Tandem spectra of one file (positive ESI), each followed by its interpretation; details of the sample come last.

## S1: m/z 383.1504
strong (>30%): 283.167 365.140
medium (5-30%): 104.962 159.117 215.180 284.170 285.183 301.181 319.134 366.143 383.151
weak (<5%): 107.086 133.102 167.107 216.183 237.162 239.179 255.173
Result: Neutral losses: H2O to 365.140, CH2O2 + H2O to 319.134. Tentative composition C17H28NaO6S+. Eluted at 188 s.

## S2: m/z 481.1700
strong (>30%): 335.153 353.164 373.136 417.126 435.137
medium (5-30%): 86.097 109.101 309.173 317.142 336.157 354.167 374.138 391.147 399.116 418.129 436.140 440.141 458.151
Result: Tentative composition C21H30NaO11+. The call may need more than this one scan. Much of the strong signal is not assigned to this ion. Eluted at 189 s.

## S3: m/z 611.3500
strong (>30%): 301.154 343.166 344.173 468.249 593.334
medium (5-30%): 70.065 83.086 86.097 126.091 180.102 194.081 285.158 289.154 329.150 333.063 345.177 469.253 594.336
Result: Small ions: 86.097 C5H12N+, 83.086 C6H11+, 70.065 C4H8N+. No confident formula. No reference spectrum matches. Eluted at 189 s.

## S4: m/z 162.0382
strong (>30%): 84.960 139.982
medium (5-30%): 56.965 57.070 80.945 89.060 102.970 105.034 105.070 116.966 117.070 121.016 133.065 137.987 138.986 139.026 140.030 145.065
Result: No confident formula. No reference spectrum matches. Eluted at 190 s.

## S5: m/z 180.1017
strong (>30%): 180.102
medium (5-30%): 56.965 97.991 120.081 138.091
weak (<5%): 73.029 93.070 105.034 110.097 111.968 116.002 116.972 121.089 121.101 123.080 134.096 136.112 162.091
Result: Neutral losses: H2O to 162.091, C2H2O to 138.091, CO2 to 136.112, C2H4O2 to 120.081. The ion is C10H14NO2+. Eluted at 190 s.

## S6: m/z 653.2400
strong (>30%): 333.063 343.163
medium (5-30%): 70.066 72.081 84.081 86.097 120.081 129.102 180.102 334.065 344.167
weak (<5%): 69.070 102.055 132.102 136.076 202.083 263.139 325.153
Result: Small ions: 120.081 C8H10N+, 86.097 C5H12N+, 84.081 C5H10N+, 72.081 C4H10N+, 70.066 C4H8N+. Candidate ion formulas, none certain: C26H41N2O17+, score 0.18. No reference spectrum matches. Eluted at 190 s.

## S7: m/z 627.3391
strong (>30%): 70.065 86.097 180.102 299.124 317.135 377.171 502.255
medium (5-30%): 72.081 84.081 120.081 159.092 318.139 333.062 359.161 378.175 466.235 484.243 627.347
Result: Likely formula C33H46N4O8 ([M+H]+, ion C33H47N4O8+). Eluted at 191 s.

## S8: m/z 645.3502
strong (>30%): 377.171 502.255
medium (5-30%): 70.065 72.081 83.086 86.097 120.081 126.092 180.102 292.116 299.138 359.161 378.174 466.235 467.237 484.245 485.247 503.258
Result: Likely formula C33H48N4O9 ([M+H]+, ion C33H49N4O9+). Eluted at 192 s.

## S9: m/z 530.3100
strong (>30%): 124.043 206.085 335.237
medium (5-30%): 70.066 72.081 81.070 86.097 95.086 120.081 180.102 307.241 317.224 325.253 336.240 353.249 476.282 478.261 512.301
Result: Small ions: 120.081 C8H10N+, 95.086 C7H11+, 86.097 C5H12N+, 81.070 C6H9+, 72.081 C4H10N+, 70.066 C4H8N+. No confident formula. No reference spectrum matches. Eluted at 193 s.

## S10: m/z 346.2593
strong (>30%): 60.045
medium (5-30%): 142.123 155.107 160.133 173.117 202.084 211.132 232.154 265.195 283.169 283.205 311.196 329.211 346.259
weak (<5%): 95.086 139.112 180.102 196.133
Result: Tentative composition C18H36NO5+. A better scan would help confirm this. Eluted at 194 s.

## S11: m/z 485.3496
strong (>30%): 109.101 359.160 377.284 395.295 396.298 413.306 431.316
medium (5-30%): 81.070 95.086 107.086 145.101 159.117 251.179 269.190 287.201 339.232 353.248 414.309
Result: Neutral losses: 3 H2O to 431.316. Small ions: 159.117 C12H15+, 145.101 C11H13+, 109.101 C8H13+, 107.086 C8H11+, 95.086 C7H11+, 81.070 C6H9+. No confident formula. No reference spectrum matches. Eluted at 194 s.

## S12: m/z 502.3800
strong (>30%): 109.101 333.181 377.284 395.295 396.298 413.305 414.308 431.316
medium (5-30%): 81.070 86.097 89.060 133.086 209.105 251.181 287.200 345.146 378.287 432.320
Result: Small ions: 109.101 C8H13+, 89.060 C4H9O2+, 86.097 C5H12N+, 81.070 C6H9+. No confident formula. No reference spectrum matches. Eluted at 194 s.

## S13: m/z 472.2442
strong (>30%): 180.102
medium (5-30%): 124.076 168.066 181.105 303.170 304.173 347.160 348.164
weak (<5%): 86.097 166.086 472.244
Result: Tentative composition C25H34N3O6+. Another ion of the same compound would help confirm this. Eluted at 195 s.

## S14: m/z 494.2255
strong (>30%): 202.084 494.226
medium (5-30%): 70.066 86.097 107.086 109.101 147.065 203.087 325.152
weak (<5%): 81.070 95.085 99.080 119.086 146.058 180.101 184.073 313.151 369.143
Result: Small ions: 109.101 C8H13+, 107.086 C8H11+, 86.097 C5H12N+, 70.066 C4H8N+. Candidate ion formulas, none certain: C21H36NO12+, score 0.12. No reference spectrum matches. Eluted at 195 s.

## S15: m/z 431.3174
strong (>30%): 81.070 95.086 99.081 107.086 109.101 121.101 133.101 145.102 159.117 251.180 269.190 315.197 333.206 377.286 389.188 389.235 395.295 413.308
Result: Neutral losses: H2O to 413.308, 2 H2O to 395.295, 3 H2O to 377.286. Small ions: 159.117 C12H15+, 145.102 C11H13+, 133.101 C10H13+, 121.101 C9H13+, 109.101 C8H13+, 107.086 C8H11+, 95.086 C7H11+, 81.070 C6H9+. No confident formula. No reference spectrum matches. Eluted at 195 s.

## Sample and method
Organism: Rattus norvegicus
Acquired on: Q Exactive
Preparation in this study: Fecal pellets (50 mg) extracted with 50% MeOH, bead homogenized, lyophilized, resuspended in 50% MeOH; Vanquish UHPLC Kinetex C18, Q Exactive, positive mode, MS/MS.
Material: feces
Data set: ONR RatStudy
